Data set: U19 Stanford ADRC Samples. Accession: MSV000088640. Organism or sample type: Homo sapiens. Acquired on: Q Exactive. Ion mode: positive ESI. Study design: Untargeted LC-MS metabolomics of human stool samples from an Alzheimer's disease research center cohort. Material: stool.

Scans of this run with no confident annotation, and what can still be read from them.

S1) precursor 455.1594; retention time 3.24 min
89.0598	0.062
180.0809	0.075 C13H10N+
180.1022	0.083
190.0653	0.060 C14H8N+
206.0843	0.057
207.0920	1.000 C14H11N2+
208.0955	0.138
223.0867	0.280 C14H11N2O+
235.0979	0.242 C14H11N4+
251.0928	0.061 C14H11N4O+
294.1026	0.081 C20H12N3+
311.1295	0.083 C20H15N4+
347.1061	0.077 C20H16ClN4+
375.1122	0.111 C20H16ClN6+ (loss of C2H8O3)
Result: C22H24ClN6O3+; most likely C22H23ClN6O3 as [M+H]+. No structure assigned. Class: Azoles.
Chance of each structure for C22H23ClN6O3 [M+H]+: CC(O)CC(O)c1nc(Cl)c(CO)n1Cc1ccc(-c2ccccc2-c2nn[nH]n2)cc1 (in silico) (17%); other (83%)

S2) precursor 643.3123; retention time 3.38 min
70.0655	0.097 C4H8N+
86.0967	0.065 C5H12N+
87.0441	0.084 C4H7O2+
89.0598	0.334
133.0863	0.177
177.1124	0.079
180.1023	0.190 C10H14NO2+
184.0738	0.083 C10H11NNaO+
333.1579	0.205 C19H22N2NaO2+
351.1682	0.368 C19H24N2NaO3+
352.1727	0.062
395.1578	1.000
396.1611	0.247
397.0857	0.109
Result: Ion formula probably C34H44N4NaO7+. Another ion of the same compound would help confirm this.

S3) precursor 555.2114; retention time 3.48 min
69.0339	0.569 C4H5O+
99.0442	1.000 C5H7O2+
178.0782	0.235 C14H10+•
180.1022	0.148
192.0811	0.427 C14H10N+
194.0971	0.185 C14H12N+
207.0921	0.921 C14H11N2+
208.0955	0.172
225.1025	0.335 C14H13N2O+
235.0979	0.721 C14H11N4+
237.1138	0.256 C14H13N4+
323.1389	0.184
333.1344	0.348
377.1272	0.198
Result: Ion formula probably C27H32ClN6O5+.
Chance of each structure for C27H31ClN6O5 [M+H]+: CCCCc1nc(Cl)c(CO)n1Cc1ccc(-c2ccccc2-c2nnn(C3OCC(O)C(O)C3O)n2)cc1 (in silico) (10%); CCCCc1nc(Cl)c(CO)n1Cc1ccc(-c2ccccc2-c2nnnn2C2OCC(O)C(O)C2O)cc1 (in silico) (4%); other (86%)

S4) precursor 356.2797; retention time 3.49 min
62.0605	1.000 C2H8NO+
81.0701	0.343 C6H9+
84.0810	0.257 C5H10N+
95.0857	0.327 C7H11+
99.0442	0.178 C5H7O2+
99.0805	0.173 C6H11O+
107.0856	0.147 C8H11+
137.1330	0.150 C10H17+
149.0235	0.245
155.1432	0.169 C10H19O+
198.1494	0.570 C11H20NO2+
216.1599	0.371 C11H22NO3+
320.2586	0.454 C20H34NO2+ (loss of 2 H2O)
338.2691	0.170 C20H36NO3+ (loss of H2O)
Result: C20H38NO4+; most likely C20H37NO4 as [M+H]+. No structure assigned. This scan alone may not settle the call.

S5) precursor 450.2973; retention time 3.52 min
81.0337	0.184 C5H5O+
81.0701	0.142 C6H9+
93.0700	0.168 C7H9+
100.0758	0.154 C5H10NO+
107.0856	0.152 C8H11+
110.0715	1.000 C5H8N3+
125.0964	0.195 C8H13O+
156.0769	0.310 C6H10N3O2+
180.1022	0.169 C10H14NO2+
185.0965	0.308 C13H13O+
227.1276	0.266 C12H19O4+
245.1386	0.218 C12H21O5+
404.2907	0.138 C23H38N3O3+ (loss of CH2O2)
450.2956	0.515 precursor
Result: Ion formula probably C24H40N3O5+. This scan alone may not settle the call.

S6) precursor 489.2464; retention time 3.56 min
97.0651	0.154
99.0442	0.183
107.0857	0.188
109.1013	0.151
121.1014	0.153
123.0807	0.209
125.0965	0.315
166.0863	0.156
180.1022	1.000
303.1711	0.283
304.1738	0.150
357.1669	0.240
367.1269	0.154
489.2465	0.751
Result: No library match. No formula scored well. Fragments with one fitting formula: 125.0965 C8H13O+, 123.0807 C8H11O+, 121.1014 C9H13+, 109.1013 C8H13+, 107.0857 C8H11+, 99.0442 C5H7O2+, 97.0651 C6H9O+.

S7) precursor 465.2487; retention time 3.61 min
97.1013	0.468 C7H13+
125.0964	0.556 C8H13O+
139.0758	0.772 C8H11O2+
145.1016	0.463 C11H13+
157.1014	0.331 C12H13+
173.0965	0.417 C12H13O+
189.1125	0.408 C9H17O4+
213.1281	0.423 C15H17O+
227.1279	0.972 C12H19O4+
231.1227	0.323 C11H19O5+
239.1432	0.354 C17H19O+
245.1386	1.000 C12H21O5+
281.1535	0.421
431.2279	0.346
Result: Ion formula probably C25H37O8+.

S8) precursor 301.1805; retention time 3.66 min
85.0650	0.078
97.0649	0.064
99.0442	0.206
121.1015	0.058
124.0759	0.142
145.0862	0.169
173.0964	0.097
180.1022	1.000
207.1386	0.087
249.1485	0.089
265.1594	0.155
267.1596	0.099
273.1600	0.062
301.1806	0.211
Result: Ion formula probably C19H25O3+.

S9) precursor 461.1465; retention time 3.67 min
99.0442	0.072 C5H7O2+
207.0922	0.096
229.0737	0.064
332.0688	0.362 C16H12ClN5Na+
334.0651	0.055
346.0721	0.138 C18H14ClN3NaO+
361.0828	0.851 C18H15ClN4NaO+
362.0862	0.178
363.0798	0.134
389.0890	1.000 C18H15ClN6NaO+ (loss of C4H8O)
390.0916	0.197
391.0861	0.164
404.1257	0.077 C20H20ClN5NaO+ (loss of C2H3NO)
461.1465	0.256 precursor
Result: Ion formula probably C22H23ClN6NaO2+.

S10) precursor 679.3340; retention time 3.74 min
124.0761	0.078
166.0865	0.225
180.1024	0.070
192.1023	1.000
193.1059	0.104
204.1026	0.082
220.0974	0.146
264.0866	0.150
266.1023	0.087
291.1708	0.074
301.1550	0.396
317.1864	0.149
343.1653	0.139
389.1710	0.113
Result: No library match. Ranked ion formulas (unconfirmed): C36H47N4O9+ 0.12. Fragments with one fitting formula: 124.0761 C7H10NO+.

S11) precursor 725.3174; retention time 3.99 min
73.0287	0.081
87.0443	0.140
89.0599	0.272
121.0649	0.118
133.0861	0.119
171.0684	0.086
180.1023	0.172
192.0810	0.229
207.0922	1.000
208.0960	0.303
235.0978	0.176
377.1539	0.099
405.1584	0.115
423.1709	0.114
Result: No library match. No formula scored well. Fragments with one fitting formula: 133.0861 C6H13O3+, 121.0649 C8H9O+, 89.0599 C4H9O2+, 87.0443 C4H7O2+, 73.0287 C3H5O2+. Commonly read as 89.0599 (polyethylene glycol unit), though other structures fit.

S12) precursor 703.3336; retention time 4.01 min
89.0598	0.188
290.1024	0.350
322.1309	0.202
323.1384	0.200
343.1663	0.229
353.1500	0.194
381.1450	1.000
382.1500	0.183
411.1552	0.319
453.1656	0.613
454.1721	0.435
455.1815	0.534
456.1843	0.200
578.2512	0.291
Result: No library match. No formula scored well. Fragments with one fitting formula: 89.0598 C4H9O2+. Commonly read as 89.0598 (polyethylene glycol unit), though other structures fit.

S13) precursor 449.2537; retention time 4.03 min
55.0547	0.087 C4H7+
81.0701	0.072 C6H9+
83.0857	0.098 C6H11+
97.1013	0.317 C7H13+
107.0857	0.121 C8H11+
125.0964	0.512 C8H13O+
135.0810	0.073 C9H11O+
171.1018	0.230 C9H15O3+
183.1174	0.143 C14H15+
189.1125	0.481 C9H17O4+
227.1279	0.892 C12H19O4+
245.1386	1.000 C12H21O5+
397.2219	0.107 C21H33O7+ (loss of C4H4)
415.2330	0.301
Result: Ion formula probably C25H37O7+.

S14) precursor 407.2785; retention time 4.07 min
81.0702	0.136 C6H9+
83.0858	0.130 C6H11+
93.0702	0.127 C7H9+
97.1012	0.294 C7H13+
107.0856	0.190 C8H11+
109.1013	0.341 C8H13+
125.0964	0.546 C8H13O+
155.1068	0.469 C9H15O2+
171.1016	0.375 C9H15O3+
173.1175	0.515 C9H17O3+
189.1125	1.000 C9H17O4+
190.1157	0.187
353.2480	0.166 C24H33O2+ (loss of 3 H2O)
371.2593	0.131 C24H35O3+ (loss of 2 H2O)
Result: C24H39O5+; most likely C24H38O5 as [M+H]+. No structure assigned.

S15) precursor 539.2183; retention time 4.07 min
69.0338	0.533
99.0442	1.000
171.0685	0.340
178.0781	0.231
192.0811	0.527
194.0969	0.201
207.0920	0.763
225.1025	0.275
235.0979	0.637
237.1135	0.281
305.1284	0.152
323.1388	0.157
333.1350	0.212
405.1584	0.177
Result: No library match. No formula scored well. Fragments with one fitting formula: 99.0442 C5H7O2+, 69.0338 C4H5O+.
